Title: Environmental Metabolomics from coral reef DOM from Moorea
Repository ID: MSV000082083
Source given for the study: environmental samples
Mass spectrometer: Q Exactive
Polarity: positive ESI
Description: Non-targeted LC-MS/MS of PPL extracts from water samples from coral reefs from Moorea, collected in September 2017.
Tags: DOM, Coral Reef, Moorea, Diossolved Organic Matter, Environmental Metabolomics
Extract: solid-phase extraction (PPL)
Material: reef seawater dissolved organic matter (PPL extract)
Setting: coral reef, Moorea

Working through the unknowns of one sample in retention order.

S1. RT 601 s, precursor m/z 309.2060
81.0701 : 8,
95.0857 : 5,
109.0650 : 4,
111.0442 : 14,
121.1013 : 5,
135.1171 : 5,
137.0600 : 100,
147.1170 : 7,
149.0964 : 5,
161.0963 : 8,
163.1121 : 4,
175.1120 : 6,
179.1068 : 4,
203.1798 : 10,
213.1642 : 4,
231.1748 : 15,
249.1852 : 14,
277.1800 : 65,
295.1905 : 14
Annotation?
Ion C18H29O4+, likely [M+H]+ of C18H28O4; structure open. (p = 0.80).
Assigned peaks: m/z 295.1905 C17H27O4+ loss of CH2; m/z 277.1800 C17H25O3+ loss of CH4O; m/z 249.1852 C16H25O2+ loss of C2H4O2; m/z 231.1748 C16H23O+ loss of C2H6O3; m/z 213.1642 C16H21+ loss of C2H8O4; m/z 203.1798 C15H23+; m/z 179.1068 C11H15O2+; m/z 175.1120 C12H15O+; m/z 163.1121 C11H15O+; m/z 161.0963 C11H13O+; m/z 149.0964 C10H13O+; m/z 147.1170 C11H15+; m/z 137.0600 C8H9O2+; m/z 135.1171 C10H15+; m/z 121.1013 C9H13+; m/z 111.0442 C6H7O2+; m/z 109.0650 C7H9O+; m/z 95.0857 C7H11+; m/z 81.0701 C6H9+

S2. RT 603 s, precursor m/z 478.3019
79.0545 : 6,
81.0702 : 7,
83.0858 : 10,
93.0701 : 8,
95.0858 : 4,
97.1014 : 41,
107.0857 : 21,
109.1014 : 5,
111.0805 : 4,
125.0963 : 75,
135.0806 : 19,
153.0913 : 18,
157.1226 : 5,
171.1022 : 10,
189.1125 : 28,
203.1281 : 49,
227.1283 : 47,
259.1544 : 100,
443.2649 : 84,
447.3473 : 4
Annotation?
Tentative composition C23H44NO9+.
Assigned peaks: m/z 443.2649 C23H39O8+ loss of H2O + NH3; m/z 259.1544 C13H23O5+; m/z 227.1283 C12H19O4+; m/z 203.1281 C10H19O4+; m/z 189.1125 C9H17O4+; m/z 171.1022 C9H15O3+; m/z 157.1226 C9H17O2+; m/z 153.0913 C9H13O2+; m/z 135.0806 C9H11O+; m/z 125.0963 C8H13O+; m/z 111.0805 C7H11O+; m/z 109.1014 C8H13+; m/z 107.0857 C8H11+; m/z 97.1014 C7H13+; m/z 95.0858 C7H11+; m/z 93.0701 C7H9+; m/z 83.0858 C6H11+; m/z 81.0702 C6H9+; m/z 79.0545 C6H7+

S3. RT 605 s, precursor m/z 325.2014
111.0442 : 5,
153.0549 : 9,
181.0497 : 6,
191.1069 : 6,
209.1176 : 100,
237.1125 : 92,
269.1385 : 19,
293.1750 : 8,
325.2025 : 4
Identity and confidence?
Ion C18H29O5+, likely [M+H]+ of C18H28O5; structure open. (p = 0.84).
Assigned peaks: m/z 325.2025 C18H29O5+ (precursor); m/z 293.1750 C17H25O4+ loss of CH4O; m/z 269.1385 C14H21O5+ loss of C4H8; m/z 237.1125 C13H17O4+ loss of C5H12O; m/z 209.1176 C12H17O3+; m/z 191.1069 C12H15O2+; m/z 181.0497 C9H9O4+; m/z 153.0549 C8H9O3+; m/z 111.0442 C6H7O2+

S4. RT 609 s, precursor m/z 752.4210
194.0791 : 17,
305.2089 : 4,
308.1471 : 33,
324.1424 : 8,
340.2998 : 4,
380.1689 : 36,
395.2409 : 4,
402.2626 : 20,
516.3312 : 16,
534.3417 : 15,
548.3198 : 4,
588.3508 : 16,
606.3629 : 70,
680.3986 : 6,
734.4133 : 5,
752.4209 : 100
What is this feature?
Tentative composition C37H63NNaO13+. This ion alone may not settle the call. (p = 0.79).
Assigned peaks: m/z 752.4209 C37H63NNaO13+ (precursor); m/z 680.3986 C34H59NNaO11+ loss of C3H4O2; m/z 606.3629 C31H53NNaO9+; m/z 588.3508 C31H51NNaO8+; m/z 548.3198 C28H47NNaO8+; m/z 534.3417 C28H49NNaO7+; m/z 516.3312 C28H47NNaO6+; m/z 402.2626 C22H37NNaO4+; m/z 395.2409 C20H36NaO6+; m/z 380.1689 C17H27NNaO7+; m/z 340.2998 C24H38N+; m/z 324.1424 C14H23NNaO6+; m/z 308.1471 C14H23NNaO5+; m/z 305.2089 C17H30NaO3+; m/z 194.0791 C8H13NNaO3+

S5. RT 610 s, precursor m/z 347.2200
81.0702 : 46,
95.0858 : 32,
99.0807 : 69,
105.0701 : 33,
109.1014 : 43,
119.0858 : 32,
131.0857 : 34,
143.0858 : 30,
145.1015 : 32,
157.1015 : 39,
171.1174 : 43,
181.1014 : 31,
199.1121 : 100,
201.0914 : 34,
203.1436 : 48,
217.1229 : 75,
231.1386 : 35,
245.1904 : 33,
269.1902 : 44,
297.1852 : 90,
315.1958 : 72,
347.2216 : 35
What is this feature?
The ion is C19H32NaO4+. This ion alone may not settle the call. (p = 0.92).
Assigned peaks: m/z 347.2216 C19H32NaO4+ (precursor); m/z 269.1902 C19H25O+ loss of H7NaO3; m/z 245.1904 C17H25O+; m/z 203.1436 C14H19O+; m/z 181.1014 C14H13+; m/z 171.1174 C13H15+; m/z 157.1015 C12H13+; m/z 145.1015 C11H13+; m/z 143.0858 C11H11+; m/z 131.0857 C10H11+; m/z 119.0858 C9H11+; m/z 109.1014 C8H13+; m/z 105.0701 C8H9+; m/z 99.0807 C6H11O+; m/z 95.0858 C7H11+; m/z 81.0702 C6H9+

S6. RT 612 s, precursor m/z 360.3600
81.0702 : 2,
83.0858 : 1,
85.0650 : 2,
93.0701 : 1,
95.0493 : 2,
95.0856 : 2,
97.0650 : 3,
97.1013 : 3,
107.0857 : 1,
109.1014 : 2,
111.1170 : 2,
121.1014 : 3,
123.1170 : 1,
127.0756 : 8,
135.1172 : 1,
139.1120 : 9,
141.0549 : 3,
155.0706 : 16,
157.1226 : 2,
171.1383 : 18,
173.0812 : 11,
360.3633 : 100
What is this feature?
Fragments with one fitting formula: 157.1226 C9H17O2+, 155.0706 C8H11O3+, 141.0549 C7H9O3+, 139.1120 C9H15O+, 127.0756 C7H11O2+, 123.1170 C9H15+, 121.1014 C9H13+, 111.1170 C8H15+, 109.1014 C8H13+, 97.1013 C7H13+, 97.0650 C6H9O+, 95.0856 C7H11+, 95.0493 C6H7O+, 93.0701 C7H9+, 85.0650 C5H9O+, 81.0702 C6H9+.

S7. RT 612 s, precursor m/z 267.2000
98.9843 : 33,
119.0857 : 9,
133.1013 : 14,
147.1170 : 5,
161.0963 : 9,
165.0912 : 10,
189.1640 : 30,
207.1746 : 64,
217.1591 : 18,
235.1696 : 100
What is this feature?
Unknown.

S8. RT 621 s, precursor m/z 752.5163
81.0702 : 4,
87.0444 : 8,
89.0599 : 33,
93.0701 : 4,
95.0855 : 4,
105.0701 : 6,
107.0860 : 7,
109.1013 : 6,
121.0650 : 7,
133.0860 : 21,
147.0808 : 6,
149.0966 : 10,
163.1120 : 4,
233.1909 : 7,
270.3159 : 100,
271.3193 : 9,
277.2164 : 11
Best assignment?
The ion is C38H74NO13+. A better scan would help confirm this. (p = 0.97).
Assigned peaks: m/z 277.2164 C18H29O2+; m/z 270.3159 C18H40N+; m/z 233.1909 C16H25O+; m/z 163.1120 C11H15O+; m/z 149.0966 C10H13O+; m/z 147.0808 C10H11O+; m/z 133.0860 C6H13O3+; m/z 121.0650 C8H9O+; m/z 109.1013 C8H13+; m/z 107.0860 C8H11+; m/z 105.0701 C8H9+; m/z 95.0855 C7H11+; m/z 93.0701 C7H9+; m/z 89.0599 C4H9O2+; m/z 87.0444 C4H7O2+; m/z 81.0702 C6H9+

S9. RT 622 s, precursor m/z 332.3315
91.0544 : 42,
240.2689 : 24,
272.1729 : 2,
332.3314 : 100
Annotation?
[M]+ of C23H42N; a weak lead is Benzyl-dimethyl-tetradecylammonium, CCCCCCCCCCCCCC[N+](C)(C)Cc1ccccc1 or something close to it. Class: Benzene and substituted derivatives. (p = 0.64).
Possible structures for C23H42N [M]+ (probability): Benzyl-dimethyl-tetradecylammonium, CCCCCCCCCCCCCC[N+](C)(C)Cc1ccccc1: 0.32; not listed: 0.68
Assigned peaks: m/z 332.3314 C23H42N+ (precursor); m/z 240.2689 C16H34N+ loss of C7H8; m/z 91.0544 C7H7+

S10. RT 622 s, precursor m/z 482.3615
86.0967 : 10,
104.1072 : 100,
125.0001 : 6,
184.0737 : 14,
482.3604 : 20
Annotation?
Probably LPC O-16:0, C24H52NO6P, as [M+H]+. (p = 0.84).
Assigned peaks: m/z 482.3604 C24H53NO6P+ (precursor); m/z 184.0737 C5H15NO4P+; m/z 125.0001 C2H6O4P+; m/z 104.1072 C5H14NO+; m/z 86.0967 C5H12N+

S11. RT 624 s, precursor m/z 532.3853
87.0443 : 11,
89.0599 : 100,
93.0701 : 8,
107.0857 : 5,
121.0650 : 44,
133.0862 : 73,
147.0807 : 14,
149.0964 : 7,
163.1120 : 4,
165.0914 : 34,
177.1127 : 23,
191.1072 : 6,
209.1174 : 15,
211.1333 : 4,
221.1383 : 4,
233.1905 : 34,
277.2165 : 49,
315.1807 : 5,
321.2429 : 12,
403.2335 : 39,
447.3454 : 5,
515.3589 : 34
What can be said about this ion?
Likely CC(C)(C)CC(C)(C)c1ccc(OCCOCCOCCOCCOCCOCCOCCO)cc1 (C28H50O8, [M+NH4]+). (p = 0.78).
Possible structures for C28H50O8 [M+NH4]+ (probability): CC(C)(C)CC(C)(C)c1ccc(OCCOCCOCCOCCOCCOCCOCCO)cc1: 0.78; not listed: 0.22
Assigned peaks: m/z 515.3589 C28H51O8+ loss of NH3; m/z 403.2335 C20H35O8+ from *c1ccc(OCCOCCOCCOCCOCCOCCOCCO)cc1; m/z 315.1807 C16H27O6+; m/z 277.2165 C18H29O2+ from *CCOCCOc1ccc(C(C)(C)CC(C)(C)C)cc1; m/z 233.1905 C16H25O+ from *CCOc1ccc(C(C)(C)CC(C)(C)C)cc1; m/z 211.1333 C12H19O3+; m/z 209.1174 C12H17O3+; m/z 191.1072 C12H15O2+; m/z 165.0914 C10H13O2+; m/z 163.1120 C11H15O+; m/z 149.0964 C10H13O+; m/z 147.0807 C10H11O+; m/z 121.0650 C8H9O+; m/z 107.0857 C8H11+; m/z 93.0701 C7H9+; m/z 87.0443 C4H7O2+

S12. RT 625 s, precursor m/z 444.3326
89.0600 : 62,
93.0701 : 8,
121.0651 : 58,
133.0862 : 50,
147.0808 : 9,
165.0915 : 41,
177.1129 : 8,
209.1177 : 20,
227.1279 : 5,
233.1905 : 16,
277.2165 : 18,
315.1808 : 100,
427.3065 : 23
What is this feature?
Likely CC(C)(C)CC(C)(C)c1ccc(OCCOCCOCCOCCOCCO)cc1 (C24H42O6, [M+NH4]+). Class: Benzene and substituted derivatives. (p = 0.76).
Possible structures for C24H42O6 [M+NH4]+ (probability): CC(C)(C)CC(C)(C)c1ccc(OCCOCCOCCOCCOCCO)cc1: 0.76; not listed: 0.24
Assigned peaks: m/z 427.3065 C24H43O6+ loss of NH3; m/z 315.1808 C16H27O6+ from *c1ccc(OCCOCCOCCOCCOCCO)cc1; m/z 233.1905 C16H25O+ from *CCOc1ccc(C(C)(C)CC(C)(C)C)cc1; m/z 227.1279 C12H19O4+; m/z 209.1177 C12H17O3+; m/z 165.0915 C10H13O2+; m/z 147.0808 C10H11O+; m/z 121.0651 C8H9O+; m/z 93.0701 C7H9+

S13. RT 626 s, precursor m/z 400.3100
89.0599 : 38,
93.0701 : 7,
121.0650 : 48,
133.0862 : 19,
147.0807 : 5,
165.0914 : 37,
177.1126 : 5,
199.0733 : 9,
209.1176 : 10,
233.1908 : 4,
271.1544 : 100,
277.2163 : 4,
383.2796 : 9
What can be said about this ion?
Fragments with one fitting formula: 165.0914 C10H13O2+, 133.0862 C6H13O3+, 121.0650 C8H9O+, 93.0701 C7H9+, 89.0599 C4H9O2+. Often a marker: 133.0862 (polyethylene glycol unit), 89.0599 (polyethylene glycol unit); isomers are possible.

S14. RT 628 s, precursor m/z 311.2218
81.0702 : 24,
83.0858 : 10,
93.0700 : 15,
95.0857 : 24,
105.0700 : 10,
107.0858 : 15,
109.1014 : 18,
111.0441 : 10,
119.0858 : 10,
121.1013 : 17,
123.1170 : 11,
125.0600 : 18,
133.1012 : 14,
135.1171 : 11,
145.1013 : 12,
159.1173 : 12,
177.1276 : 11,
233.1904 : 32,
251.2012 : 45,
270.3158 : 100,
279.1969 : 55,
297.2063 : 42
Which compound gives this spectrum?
Ion C18H31O4+, likely [M+H]+ of C18H30O4; structure open. (p = 0.80).
Assigned peaks: m/z 297.2063 C17H29O4+ loss of CH2; m/z 279.1969 C17H27O3+ loss of CH4O; m/z 251.2012 C16H27O2+ loss of C2H4O2; m/z 233.1904 C16H25O+ loss of C2H6O3; m/z 177.1276 C12H17O+; m/z 159.1173 C12H15+; m/z 145.1013 C11H13+; m/z 135.1171 C10H15+; m/z 133.1012 C10H13+; m/z 125.0600 C7H9O2+; m/z 123.1170 C9H15+; m/z 121.1013 C9H13+; m/z 119.0858 C9H11+; m/z 111.0441 C6H7O2+; m/z 109.1014 C8H13+; m/z 107.0858 C8H11+; m/z 105.0700 C8H9+; m/z 95.0857 C7H11+; m/z 93.0700 C7H9+; m/z 83.0858 C6H11+; m/z 81.0702 C6H9+

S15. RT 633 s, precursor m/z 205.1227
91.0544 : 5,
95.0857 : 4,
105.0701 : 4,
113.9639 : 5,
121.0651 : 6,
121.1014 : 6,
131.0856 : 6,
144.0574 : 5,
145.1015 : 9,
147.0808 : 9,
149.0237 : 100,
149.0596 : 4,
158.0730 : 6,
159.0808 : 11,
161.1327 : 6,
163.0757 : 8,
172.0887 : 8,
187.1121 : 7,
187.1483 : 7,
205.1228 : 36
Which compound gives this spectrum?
The ion is C13H17O2+. Much of the strong signal is not assigned to this ion.
